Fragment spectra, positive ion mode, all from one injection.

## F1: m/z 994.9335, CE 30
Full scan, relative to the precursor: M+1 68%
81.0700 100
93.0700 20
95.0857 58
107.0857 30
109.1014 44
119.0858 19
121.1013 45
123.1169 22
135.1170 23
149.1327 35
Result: Low-mass fragments fit 149.1327 C11H17+, 135.1170 C10H15+, 123.1169 C9H15+, 121.1013 C9H13+, 119.0858 C9H11+, 109.1014 C8H13+, 107.0857 C8H11+, 95.0857 C7H11+, 93.0700 C7H9+, 81.0700 C6H9+. RT = 721 s

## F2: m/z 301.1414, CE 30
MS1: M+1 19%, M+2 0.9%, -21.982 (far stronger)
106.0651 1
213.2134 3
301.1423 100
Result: Ion formula probably C16H22NaO4+. A better scan would help confirm this. RT = 723 s

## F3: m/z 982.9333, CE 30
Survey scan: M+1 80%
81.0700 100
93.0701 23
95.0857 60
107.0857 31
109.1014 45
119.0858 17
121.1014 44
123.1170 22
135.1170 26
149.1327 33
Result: Low-mass fragments fit 149.1327 C11H17+, 135.1170 C10H15+, 123.1170 C9H15+, 121.1014 C9H13+, 119.0858 C9H11+, 109.1014 C8H13+, 107.0857 C8H11+, 95.0857 C7H11+, 93.0701 C7H9+, 81.0700 C6H9+. RT = 725 s

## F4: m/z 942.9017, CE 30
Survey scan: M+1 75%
81.0700 100 C6H9+
93.0701 26 C7H9+
95.0857 75 C7H11+
107.0857 38 C8H11+
109.1013 52 C8H13+
121.1014 43 C9H13+
123.1170 30 C9H15+
135.1170 31 C10H15+
147.1170 20 C11H15+
149.1327 33 C11H17+
Result: Ion formula probably C65H116NO2+. Estimated probability 0.52. RT = 725 s

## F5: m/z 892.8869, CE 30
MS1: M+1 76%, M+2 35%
81.0701 100 C6H9+
93.0701 24 C7H9+
95.0857 78 C7H11+
107.0858 31 C8H11+
109.1014 56 C8H13+
121.1014 52 C9H13+
123.1171 25 C9H15+
135.1171 27 C10H15+
149.1328 44 C11H17+
163.1484 22 C12H19+
Result: Ion formula probably C61H114NO2+. Estimated probability 0.63. RT = 726 s

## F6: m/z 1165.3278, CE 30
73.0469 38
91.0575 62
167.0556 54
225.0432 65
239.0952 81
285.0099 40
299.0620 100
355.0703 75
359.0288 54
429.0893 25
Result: Likely siloxane background ion. Estimated probability 0.95. The spectrum may be mixed. RT = 726 s

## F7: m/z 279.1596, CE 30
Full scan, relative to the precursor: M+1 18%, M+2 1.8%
149.0236 100 C8H5O3+
Result: Tentatively Dibutyl phthalate, CCCCOC(=O)c1ccccc1C(=O)OCCCC or a related isomer (C16H22O4, [M+H]+). Estimated probability 0.61. RT = 727 s.
Candidates for C16H22O4 [M+H]+, with the chance of each: 47% Dibutyl phthalate, CCCCOC(=O)c1ccccc1C(=O)OCCCC; 6% Diisobutyl phthalate, CC(C)COC(=O)c1ccccc1C(=O)OCC(C)C; 5% Octyl hydrogen phthalate, CCCCCCCCOC(=O)c1ccccc1C(=O)O; 42% none of these

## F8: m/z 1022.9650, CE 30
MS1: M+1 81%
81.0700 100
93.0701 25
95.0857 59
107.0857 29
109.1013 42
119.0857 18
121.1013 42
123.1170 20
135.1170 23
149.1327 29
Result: Low-mass fragments fit 149.1327 C11H17+, 135.1170 C10H15+, 123.1170 C9H15+, 121.1013 C9H13+, 119.0857 C9H11+, 109.1013 C8H13+, 107.0857 C8H11+, 95.0857 C7H11+, 93.0701 C7H9+, 81.0700 C6H9+. RT = 727 s

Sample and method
Species: Arabidopsis thaliana
Mass spectrometer: Thermo Q Exactive HF hybrid Orbitrap
Sample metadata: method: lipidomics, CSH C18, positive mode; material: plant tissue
Data set: Arabidopsis Nit1 knockout metabolomics
